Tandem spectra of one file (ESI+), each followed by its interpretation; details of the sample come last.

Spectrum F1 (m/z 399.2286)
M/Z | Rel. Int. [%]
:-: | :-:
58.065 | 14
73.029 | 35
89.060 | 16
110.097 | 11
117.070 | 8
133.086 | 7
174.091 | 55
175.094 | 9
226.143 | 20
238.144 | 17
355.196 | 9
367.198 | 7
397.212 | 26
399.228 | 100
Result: Tentatively Mitragynine, CCC1CN2CCc3c([nH]c4cccc(OC)c34)C2CC1C(=COC)C(=O)OC (C23H30N2O4, [M+H]+). Likely class: Corynanthean-type alkaloids. Eluted at 39.7 min.
Ranked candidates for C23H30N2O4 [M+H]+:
  59% Mitragynine, CCC1CN2CCc3c([nH]c4cccc(OC)c34)C2CC1C(=COC)C(=O)OC
  6% CCC1(C=C(OC)C(=O)OC)CCCN2CCc3c([nH]c4ccc(OC)cc34)C21
  5% CCC1CN2CCC3(O)C(=Nc4cccc(C)c43)C2CC1C(=COC)C(=O)OC
  4% CCC1CN2CCc3c([nH]c4cccc(OC)c34)C2CC1C(=CCO)C(=O)OC
  3% CCC1CN2CCc3c([nH]c4cccc(OC)c34)C2CC1C(=COC)C(=O)CO
  23% none of these

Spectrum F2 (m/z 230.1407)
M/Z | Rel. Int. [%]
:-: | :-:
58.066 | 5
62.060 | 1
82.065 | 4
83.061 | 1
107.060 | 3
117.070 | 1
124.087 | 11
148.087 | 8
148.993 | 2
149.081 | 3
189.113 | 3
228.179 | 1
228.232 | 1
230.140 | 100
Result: Ion formula probably C12H16N5+. Eluted at 39.7 min.

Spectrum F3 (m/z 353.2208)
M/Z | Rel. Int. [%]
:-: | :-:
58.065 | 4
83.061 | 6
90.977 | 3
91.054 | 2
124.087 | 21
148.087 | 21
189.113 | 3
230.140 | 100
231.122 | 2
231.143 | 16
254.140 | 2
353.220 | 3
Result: Likely magnesium adduct ion: MgC13H35N3O4S+. Eluted at 39.7 min.

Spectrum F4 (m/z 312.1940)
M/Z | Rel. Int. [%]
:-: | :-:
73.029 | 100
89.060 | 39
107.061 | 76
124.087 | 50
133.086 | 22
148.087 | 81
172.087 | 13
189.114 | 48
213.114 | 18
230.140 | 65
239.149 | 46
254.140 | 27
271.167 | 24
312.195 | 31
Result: Low-mass fragments fit 107.061 C6H7N2+, 89.060 C4H9O2+, 73.029 C3H5O2+. Often a marker: 89.060 (polyethylene glycol unit); isomers are possible. No confident formula. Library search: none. Eluted at 39.7 min.

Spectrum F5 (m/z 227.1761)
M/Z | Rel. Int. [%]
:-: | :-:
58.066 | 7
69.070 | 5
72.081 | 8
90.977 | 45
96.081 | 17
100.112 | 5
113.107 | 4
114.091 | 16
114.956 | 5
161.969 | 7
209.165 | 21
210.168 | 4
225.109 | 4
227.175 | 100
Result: Neutral losses: H2O to 209.165. Fragment formulas: 209.165 C12H21N2O+, 114.091 C6H12NO+, 96.081 C6H10N+, 72.081 C4H10N+. Ion formula probably C12H23N2O2+. Eluted at 39.7 min.

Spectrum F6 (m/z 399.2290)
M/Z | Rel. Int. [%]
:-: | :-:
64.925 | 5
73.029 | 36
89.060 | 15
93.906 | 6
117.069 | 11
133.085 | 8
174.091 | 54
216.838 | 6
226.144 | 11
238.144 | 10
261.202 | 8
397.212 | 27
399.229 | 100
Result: Tentatively Mitragynine, CCC1CN2CCc3c([nH]c4cccc(OC)c34)C2CC1C(=COC)C(=O)OC (C23H30N2O4, [M+H]+). Likely class: Corynanthean-type alkaloids. Eluted at 39.8 min.
Ranked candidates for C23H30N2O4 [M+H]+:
  58% Mitragynine, CCC1CN2CCc3c([nH]c4cccc(OC)c34)C2CC1C(=COC)C(=O)OC
  6% CCC1(C=C(OC)C(=O)OC)CCCN2CCc3c([nH]c4ccc(OC)cc34)C21
  5% CCC1CN2CCC3(O)C(=Nc4cccc(C)c43)C2CC1C(=COC)C(=O)OC
  4% CCC1CN2CCc3c([nH]c4cccc(OC)c34)C2CC1C(=CCO)C(=O)OC
  3% CCC1CN2CCc3c([nH]c4cccc(OC)c34)C2CC1C(=COC)C(=O)CO
  24% none of these

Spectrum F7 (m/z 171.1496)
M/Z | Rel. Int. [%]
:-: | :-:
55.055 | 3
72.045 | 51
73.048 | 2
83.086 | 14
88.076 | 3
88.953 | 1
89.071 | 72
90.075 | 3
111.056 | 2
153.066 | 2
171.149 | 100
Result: Ion C9H19N2O+, likely [M+H]+ of C9H18N2O; structure open. Eluted at 39.8 min.
Ranked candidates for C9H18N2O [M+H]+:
  14% 3-Cyclohexyl-1,1-dimethylurea, CN(C)C(=O)NC1CCCCC1
  86% none of these

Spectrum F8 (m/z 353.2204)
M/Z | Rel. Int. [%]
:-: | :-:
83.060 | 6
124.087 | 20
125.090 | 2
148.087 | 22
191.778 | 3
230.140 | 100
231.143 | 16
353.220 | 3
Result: Likely magnesium adduct ion: MgC13H35N3O4S+. A better scan would help confirm this. Eluted at 39.8 min.

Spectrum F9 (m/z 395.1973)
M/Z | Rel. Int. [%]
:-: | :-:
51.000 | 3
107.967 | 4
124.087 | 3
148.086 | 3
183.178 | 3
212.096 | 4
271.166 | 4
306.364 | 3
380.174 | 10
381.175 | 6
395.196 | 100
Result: Ion formula probably C23H27N2O4+. Eluted at 39.8 min.

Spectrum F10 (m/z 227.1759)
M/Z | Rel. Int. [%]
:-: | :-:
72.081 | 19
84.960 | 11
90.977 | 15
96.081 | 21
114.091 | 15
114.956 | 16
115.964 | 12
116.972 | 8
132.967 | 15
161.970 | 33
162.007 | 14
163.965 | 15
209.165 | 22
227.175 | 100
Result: Neutral losses: H2O to 209.165. Ion formula probably C12H23N2O2+. The call may need more than this one scan. Eluted at 39.8 min.

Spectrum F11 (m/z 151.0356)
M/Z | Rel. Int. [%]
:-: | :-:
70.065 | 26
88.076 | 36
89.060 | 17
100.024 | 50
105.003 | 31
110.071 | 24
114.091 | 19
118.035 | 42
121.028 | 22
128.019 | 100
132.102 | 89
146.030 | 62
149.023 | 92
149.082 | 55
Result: No confident formula. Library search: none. Eluted at 39.8 min.

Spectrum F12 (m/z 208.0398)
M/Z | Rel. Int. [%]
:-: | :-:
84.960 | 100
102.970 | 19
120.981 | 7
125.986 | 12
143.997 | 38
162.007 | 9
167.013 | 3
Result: Likely calcium adduct ion: CaC7H10N3O2+. Eluted at 39.8 min.

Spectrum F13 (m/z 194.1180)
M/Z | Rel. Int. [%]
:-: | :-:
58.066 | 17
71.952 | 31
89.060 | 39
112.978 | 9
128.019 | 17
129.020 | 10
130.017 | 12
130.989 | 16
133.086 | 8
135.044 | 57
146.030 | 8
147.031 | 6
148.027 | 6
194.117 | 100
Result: Neutral losses: C3H9N to 135.044. Fragment formulas: 135.044 C8H7O2+, 58.066 C3H8N+. Ion C11H16NO2+, likely [M+H]+ of C11H15NO2; structure open. Eluted at 39.8 min.

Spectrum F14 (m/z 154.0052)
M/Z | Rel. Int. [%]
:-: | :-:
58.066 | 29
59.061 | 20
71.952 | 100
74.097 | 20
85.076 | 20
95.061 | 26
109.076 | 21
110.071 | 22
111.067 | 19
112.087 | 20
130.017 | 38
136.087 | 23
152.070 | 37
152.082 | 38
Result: No confident formula. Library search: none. Eluted at 39.8 min.

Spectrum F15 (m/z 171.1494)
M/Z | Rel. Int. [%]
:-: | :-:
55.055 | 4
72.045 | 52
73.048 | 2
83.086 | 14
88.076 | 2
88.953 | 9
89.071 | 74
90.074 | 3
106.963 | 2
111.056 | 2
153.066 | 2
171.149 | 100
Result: Ion C9H19N2O+, likely [M+H]+ of C9H18N2O; structure open. Eluted at 39.8 min.
Ranked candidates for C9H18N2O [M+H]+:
  14% 3-Cyclohexyl-1,1-dimethylurea, CN(C)C(=O)NC1CCCCC1
  86% none of these

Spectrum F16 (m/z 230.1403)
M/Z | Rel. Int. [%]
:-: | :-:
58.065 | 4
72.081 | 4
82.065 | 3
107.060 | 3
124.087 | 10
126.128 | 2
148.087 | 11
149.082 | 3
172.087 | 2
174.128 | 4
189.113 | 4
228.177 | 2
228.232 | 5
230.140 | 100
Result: Ion formula probably C12H16N5+. The call may need more than this one scan. Eluted at 39.9 min.

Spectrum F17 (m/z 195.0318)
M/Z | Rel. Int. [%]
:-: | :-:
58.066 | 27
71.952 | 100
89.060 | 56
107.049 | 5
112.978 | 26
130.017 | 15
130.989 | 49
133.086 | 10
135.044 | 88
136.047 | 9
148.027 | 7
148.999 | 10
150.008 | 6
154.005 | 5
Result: Likely calcium adduct ion: CaC6H9N3O2+. Eluted at 39.9 min.

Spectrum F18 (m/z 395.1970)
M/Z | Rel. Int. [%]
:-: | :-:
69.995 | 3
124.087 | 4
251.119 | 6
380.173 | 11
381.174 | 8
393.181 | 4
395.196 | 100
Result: Ion formula probably C23H27N2O4+. Eluted at 39.9 min.

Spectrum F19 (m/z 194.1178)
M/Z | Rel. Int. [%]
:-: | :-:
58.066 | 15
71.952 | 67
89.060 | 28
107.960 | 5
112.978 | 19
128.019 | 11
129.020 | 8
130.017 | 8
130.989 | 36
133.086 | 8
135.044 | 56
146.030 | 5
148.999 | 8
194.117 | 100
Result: Neutral losses: C3H9N to 135.044. Ion C11H16NO2+, likely [M]+ of C11H16NO2; structure open. Eluted at 39.9 min.

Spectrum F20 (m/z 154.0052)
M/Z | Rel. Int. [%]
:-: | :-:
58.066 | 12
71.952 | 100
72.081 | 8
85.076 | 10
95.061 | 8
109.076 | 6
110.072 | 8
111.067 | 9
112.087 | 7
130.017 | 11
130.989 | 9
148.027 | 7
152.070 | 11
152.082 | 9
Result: No confident formula. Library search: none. Eluted at 39.9 min.

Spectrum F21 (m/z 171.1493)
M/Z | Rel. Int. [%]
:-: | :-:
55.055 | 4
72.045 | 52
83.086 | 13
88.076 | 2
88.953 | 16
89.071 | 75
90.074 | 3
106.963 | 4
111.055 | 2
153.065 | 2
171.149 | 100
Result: Fragments: 89.071 C3H9N2O+, 72.045 C3H6NO+. Tentatively 3-Cyclohexyl-1,1-dimethylurea, CN(C)C(=O)NC1CCCCC1 (C9H18N2O, [M+H]+). Eluted at 39.9 min.
Ranked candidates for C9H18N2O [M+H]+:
  55% 3-Cyclohexyl-1,1-dimethylurea, CN(C)C(=O)NC1CCCCC1
  45% none of these

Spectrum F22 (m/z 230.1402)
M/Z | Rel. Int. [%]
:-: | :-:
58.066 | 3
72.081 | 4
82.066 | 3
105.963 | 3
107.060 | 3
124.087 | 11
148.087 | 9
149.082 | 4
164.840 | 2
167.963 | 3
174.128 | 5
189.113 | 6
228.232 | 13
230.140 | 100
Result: Ion formula probably C12H16N5+. The call may need more than this one scan. Eluted at 39.9 min.

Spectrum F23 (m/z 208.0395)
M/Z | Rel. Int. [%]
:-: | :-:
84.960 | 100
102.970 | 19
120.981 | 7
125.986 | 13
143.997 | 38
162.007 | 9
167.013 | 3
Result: Likely calcium adduct ion: CaC7H10N3O2+. Eluted at 39.9 min.

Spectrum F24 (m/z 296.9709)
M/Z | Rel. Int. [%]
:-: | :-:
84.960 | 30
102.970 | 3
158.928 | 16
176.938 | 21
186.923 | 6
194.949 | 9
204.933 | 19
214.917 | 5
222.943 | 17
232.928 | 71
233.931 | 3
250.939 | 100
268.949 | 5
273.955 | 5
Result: Likely inorganic or metal-containing ion. Eluted at 40.0 min.

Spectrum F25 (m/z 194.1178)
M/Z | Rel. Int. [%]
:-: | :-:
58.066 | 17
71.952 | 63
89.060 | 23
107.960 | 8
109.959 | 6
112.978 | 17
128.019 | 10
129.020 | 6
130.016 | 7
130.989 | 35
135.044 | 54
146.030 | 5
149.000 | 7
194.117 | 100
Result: Neutral losses: C3H9N to 135.044. Ion C11H16NO2+, likely [M]+ of C11H16NO2; structure open. Eluted at 40.0 min.

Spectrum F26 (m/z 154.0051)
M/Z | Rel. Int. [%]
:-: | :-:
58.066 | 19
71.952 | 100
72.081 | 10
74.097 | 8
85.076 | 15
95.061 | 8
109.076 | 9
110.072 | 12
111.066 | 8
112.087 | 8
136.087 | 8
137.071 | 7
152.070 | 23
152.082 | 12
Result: No confident formula. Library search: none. Eluted at 40.0 min.

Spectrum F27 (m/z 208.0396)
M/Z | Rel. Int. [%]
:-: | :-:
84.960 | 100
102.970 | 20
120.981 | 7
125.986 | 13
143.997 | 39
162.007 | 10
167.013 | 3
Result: Likely calcium adduct ion: CaC7H10N3O2+. Eluted at 40.0 min.

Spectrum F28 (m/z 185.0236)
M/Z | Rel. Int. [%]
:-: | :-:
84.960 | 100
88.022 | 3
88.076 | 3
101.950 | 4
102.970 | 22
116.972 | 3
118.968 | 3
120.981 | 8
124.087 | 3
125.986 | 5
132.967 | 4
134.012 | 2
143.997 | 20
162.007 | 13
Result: Likely inorganic or metal-containing ion. Eluted at 40.0 min.

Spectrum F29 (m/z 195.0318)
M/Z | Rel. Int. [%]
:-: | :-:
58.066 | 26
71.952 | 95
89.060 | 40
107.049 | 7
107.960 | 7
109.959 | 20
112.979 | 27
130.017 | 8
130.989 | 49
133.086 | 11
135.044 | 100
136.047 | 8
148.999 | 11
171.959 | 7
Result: Likely calcium adduct ion: CaC6H9N3O2+. Eluted at 40.0 min.

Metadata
Source: Mitragyna speciosa
MS platform: Q Exactive Plus
Material: leaf
Strain: red vein
Method: positive mode, Q Exactive Plus
Project: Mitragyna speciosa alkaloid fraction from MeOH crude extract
Tags: Natural Product
Accession: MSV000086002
